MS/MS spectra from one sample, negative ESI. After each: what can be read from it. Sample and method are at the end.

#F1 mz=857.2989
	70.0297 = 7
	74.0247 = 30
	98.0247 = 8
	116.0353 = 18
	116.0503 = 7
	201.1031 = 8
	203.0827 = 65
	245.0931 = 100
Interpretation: Small ions: 116.0503 C8H6N-, 116.0353 C4H6NO3-, 98.0247 C4H4NO2-, 74.0247 C2H4NO2-, 70.0297 C3H4NO-. Formula: undetermined. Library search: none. Collision energy 27.5.

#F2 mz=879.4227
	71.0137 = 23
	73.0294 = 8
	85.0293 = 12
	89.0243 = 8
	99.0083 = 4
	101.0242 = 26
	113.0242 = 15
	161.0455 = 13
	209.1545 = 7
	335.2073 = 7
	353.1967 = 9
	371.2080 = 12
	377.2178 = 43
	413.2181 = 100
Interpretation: Small ions: 113.0242 C5H5O3-, 101.0242 C4H5O3-, 89.0243 C3H5O3-, 85.0293 C4H5O2-, 73.0294 C3H5O2-, 71.0137 C3H3O2-. Formula: undetermined. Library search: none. Collision energy 27.5.

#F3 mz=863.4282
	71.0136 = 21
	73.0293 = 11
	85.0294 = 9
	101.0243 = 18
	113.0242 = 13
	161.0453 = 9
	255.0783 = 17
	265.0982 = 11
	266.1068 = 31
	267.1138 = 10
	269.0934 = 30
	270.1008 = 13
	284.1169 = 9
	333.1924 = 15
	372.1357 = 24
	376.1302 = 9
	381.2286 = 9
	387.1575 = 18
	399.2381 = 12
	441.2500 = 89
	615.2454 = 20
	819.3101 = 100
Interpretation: Small ions: 113.0242 C5H5O3-, 101.0243 C4H5O3-, 85.0294 C4H5O2-, 73.0293 C3H5O2-, 71.0136 C3H3O2-. Formula: undetermined. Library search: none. Collision energy 27.5.

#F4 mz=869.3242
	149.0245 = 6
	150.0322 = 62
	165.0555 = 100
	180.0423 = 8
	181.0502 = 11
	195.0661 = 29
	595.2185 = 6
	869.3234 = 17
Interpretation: C44H53O18-; most likely C44H54O18 as [M-H]-. No structure assigned. Confidence 0.73. Collision energy 27.5.
Assigned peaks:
  149.0245 = C8H5O3-
  150.0322 = C8H6O3-•
  165.0555 = C9H9O3-
  181.0502 = C9H9O4-
  195.0661 = C10H11O4-
  595.2185 = C32H35O11-
  869.3234 = precursor

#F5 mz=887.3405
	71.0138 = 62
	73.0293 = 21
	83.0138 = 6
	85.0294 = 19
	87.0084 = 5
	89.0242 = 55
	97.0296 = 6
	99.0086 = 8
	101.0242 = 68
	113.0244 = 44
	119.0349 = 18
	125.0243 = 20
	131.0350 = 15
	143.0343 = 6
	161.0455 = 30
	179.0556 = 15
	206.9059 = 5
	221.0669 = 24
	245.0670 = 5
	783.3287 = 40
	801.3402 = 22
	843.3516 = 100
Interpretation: Ion formula probably C37H59O24-. Confidence 0.58. Collision energy 27.5.
Assigned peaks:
  71.0138 = C3H3O2-
  73.0293 = C3H5O2-
  83.0138 = C4H3O2-
  85.0294 = C4H5O2-
  87.0084 = C3H3O3-
  89.0242 = C3H5O3-
  97.0296 = C5H5O2-
  99.0086 = C4H3O3-
  101.0242 = C4H5O3-
  113.0244 = C5H5O3-
  119.0349 = C4H7O4-
  125.0243 = C6H5O3-
  131.0350 = C5H7O4-
  143.0343 = C6H7O4-
  161.0455 = C6H9O5-
  179.0556 = C6H11O6-
  221.0669 = C8H13O7-
  245.0670 = C10H13O7-
  783.3287 = C34H55O20- loss of C3H4O4
  801.3402 = C34H57O21- loss of C3H2O3
  843.3516 = C36H59O22- loss of CO2

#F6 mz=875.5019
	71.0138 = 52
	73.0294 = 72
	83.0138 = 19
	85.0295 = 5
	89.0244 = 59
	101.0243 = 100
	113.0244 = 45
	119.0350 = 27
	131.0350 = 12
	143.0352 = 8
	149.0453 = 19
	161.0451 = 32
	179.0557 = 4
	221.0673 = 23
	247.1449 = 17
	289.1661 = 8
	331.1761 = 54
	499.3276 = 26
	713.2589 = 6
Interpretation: Small ions: 143.0352 C6H7O4-, 113.0244 C5H5O3-, 101.0243 C4H5O3-, 89.0244 C3H5O3-, 83.0138 C4H3O2-, 73.0294 C3H5O2-, 71.0138 C3H3O2-. Formula: undetermined. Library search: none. Collision energy 27.5.

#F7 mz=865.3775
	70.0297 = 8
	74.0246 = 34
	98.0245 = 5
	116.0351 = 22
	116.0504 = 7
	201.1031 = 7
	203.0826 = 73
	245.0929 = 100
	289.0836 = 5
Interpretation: Small ions: 116.0504 C8H6N-, 116.0351 C4H6NO3-, 98.0245 C4H4NO2-, 74.0246 C2H4NO2-, 70.0297 C3H4NO-. Formula: undetermined. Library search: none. Collision energy 27.5.

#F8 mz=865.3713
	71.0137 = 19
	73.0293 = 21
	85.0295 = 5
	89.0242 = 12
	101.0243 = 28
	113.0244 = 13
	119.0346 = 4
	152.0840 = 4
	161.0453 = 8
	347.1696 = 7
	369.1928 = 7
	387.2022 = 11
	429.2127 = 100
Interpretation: Small ions: 113.0244 C5H5O3-, 101.0243 C4H5O3-, 89.0242 C3H5O3-, 73.0293 C3H5O2-, 71.0137 C3H3O2-. Formula: undetermined. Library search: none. Collision energy 27.5.

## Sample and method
Source given for the study: Selaginella moellendorffii
MS platform: Q Exactive
Study: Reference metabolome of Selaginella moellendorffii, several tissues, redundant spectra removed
